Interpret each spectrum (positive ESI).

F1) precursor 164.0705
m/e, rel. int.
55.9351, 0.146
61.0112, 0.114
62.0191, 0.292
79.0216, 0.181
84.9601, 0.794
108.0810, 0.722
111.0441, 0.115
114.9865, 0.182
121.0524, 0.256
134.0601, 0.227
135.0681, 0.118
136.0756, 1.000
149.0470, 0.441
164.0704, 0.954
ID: Small ions: 136.0756 C8H10NO+, 111.0441 C6H7O2+, 108.0810 C7H10N+. Commonly read as 136.0756 (tyrosine immonium), though other structures fit. Retention time: 1.0 min.

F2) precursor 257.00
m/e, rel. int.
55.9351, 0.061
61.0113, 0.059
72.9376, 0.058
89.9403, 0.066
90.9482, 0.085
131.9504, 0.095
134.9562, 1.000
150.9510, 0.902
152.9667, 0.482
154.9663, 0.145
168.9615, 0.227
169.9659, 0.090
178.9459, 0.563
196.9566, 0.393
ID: Reads as inorganic or metal-containing ion. Confidence 0.80. Retention time: 1.2 min.

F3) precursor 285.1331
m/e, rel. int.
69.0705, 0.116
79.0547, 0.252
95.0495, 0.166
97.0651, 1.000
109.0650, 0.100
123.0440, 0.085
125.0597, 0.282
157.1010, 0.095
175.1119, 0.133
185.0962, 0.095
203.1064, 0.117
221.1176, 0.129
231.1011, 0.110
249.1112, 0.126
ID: Small ions: 125.0597 C7H9O2+, 123.0440 C7H7O2+, 109.0650 C7H9O+, 97.0651 C6H9O+, 95.0495 C6H7O+, 79.0547 C6H7+. Retention time: 1.5 min.

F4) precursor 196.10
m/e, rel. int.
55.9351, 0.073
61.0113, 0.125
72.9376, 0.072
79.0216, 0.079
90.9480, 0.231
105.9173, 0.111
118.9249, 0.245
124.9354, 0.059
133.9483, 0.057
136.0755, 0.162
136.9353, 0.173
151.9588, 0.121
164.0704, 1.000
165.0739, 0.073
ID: No confident match or formula. Retention time: 1.5 min.

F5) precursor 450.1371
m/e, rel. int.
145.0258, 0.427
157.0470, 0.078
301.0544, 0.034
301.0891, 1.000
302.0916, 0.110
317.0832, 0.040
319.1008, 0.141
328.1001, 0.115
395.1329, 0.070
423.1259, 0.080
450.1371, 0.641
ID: Not annotated. Retention time: 1.6 min.

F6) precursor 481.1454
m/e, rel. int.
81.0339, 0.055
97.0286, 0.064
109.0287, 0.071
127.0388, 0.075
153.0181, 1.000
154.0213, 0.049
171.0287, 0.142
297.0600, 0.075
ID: Small ions: 153.0181 C7H5O4+, 127.0388 C6H7O3+, 109.0287 C6H5O2+, 97.0286 C5H5O2+, 81.0339 C5H5O+. Retention time: 1.7 min.

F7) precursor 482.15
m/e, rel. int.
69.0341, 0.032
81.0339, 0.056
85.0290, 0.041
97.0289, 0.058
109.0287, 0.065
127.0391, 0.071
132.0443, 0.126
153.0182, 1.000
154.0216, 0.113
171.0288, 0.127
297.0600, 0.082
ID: Small ions: 171.0288 C7H7O5+, 127.0391 C6H7O3+, 109.0287 C6H5O2+, 97.0289 C5H5O2+, 81.0339 C5H5O+. Retention time: 1.7 min.

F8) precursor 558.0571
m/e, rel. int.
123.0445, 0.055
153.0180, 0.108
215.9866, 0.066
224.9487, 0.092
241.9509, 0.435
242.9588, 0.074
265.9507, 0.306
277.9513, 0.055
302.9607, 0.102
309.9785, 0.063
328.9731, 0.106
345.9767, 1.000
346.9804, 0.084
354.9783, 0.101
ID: Reads as inorganic or metal-containing ion. Confidence 0.65. Retention time: 1.7 min.

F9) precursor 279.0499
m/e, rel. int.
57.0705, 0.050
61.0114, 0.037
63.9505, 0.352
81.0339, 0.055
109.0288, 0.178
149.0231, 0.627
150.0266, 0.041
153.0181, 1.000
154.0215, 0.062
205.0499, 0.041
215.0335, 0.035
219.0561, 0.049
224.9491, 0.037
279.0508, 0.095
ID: Small ions: 149.0231 C8H5O3+, 109.0288 C6H5O2+, 81.0339 C5H5O+. Commonly read as 149.0231 (phthalate), though other structures fit. Retention time: 1.7 min.

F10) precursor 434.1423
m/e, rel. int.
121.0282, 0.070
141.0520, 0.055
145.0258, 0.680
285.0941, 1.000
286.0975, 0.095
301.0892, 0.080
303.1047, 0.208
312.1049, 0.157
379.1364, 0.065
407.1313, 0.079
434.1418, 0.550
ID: Small ions: 121.0282 C7H5O2+. Retention time: 1.9 min.

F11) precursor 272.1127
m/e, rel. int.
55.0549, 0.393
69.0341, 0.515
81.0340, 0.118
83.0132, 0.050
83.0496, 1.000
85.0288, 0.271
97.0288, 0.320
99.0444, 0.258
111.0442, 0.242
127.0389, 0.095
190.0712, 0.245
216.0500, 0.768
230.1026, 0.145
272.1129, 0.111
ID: Small ions: 127.0389 C6H7O3+, 111.0442 C6H7O2+, 99.0444 C5H7O2+, 97.0288 C5H5O2+, 85.0288 C4H5O2+, 83.0496 C5H7O+, 81.0340 C5H5O+. Retention time: 1.9 min.

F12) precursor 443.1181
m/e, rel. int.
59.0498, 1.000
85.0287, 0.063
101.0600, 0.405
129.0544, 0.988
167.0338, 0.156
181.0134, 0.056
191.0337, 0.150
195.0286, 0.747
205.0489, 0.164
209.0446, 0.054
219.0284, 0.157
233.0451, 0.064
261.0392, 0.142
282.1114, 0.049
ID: Small ions: 129.0544 C6H9O3+, 101.0600 C5H9O2+, 85.0287 C4H5O2+. Retention time: 2.0 min.

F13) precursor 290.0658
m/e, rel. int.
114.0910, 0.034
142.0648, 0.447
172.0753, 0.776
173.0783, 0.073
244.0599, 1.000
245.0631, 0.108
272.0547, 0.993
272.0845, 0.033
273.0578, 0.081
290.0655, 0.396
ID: Small ions: 142.0648 C10H8N+. Retention time: 2.0 min.

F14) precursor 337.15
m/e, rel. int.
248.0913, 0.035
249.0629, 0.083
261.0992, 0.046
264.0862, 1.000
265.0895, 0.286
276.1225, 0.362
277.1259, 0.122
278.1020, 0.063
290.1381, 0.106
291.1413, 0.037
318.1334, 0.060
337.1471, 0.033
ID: Likely calcium adduct ion: CaC17H29O2S+. Confidence 0.65. Retention time: 2.0 min.

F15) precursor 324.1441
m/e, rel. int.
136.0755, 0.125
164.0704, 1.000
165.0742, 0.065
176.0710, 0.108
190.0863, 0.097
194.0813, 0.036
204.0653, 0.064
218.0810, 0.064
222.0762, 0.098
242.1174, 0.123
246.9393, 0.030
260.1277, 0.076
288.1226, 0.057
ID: Small ions: 136.0755 C8H10NO+. Retention time: 2.1 min.

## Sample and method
Organism: Euphorbiaceae
MS platform: Q-Exactive Plus
Preparation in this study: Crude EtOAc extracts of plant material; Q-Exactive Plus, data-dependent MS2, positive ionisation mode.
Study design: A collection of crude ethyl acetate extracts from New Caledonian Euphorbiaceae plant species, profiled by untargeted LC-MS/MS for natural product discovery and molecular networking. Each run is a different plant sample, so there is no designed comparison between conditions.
Material: plant crude extract
Setting: New Caledonia
Method: Q-Exactive Plus, ddMS2, positive mode
Extract: ethyl acetate
Dataset: New Caledonian Euphorbiaceae part1
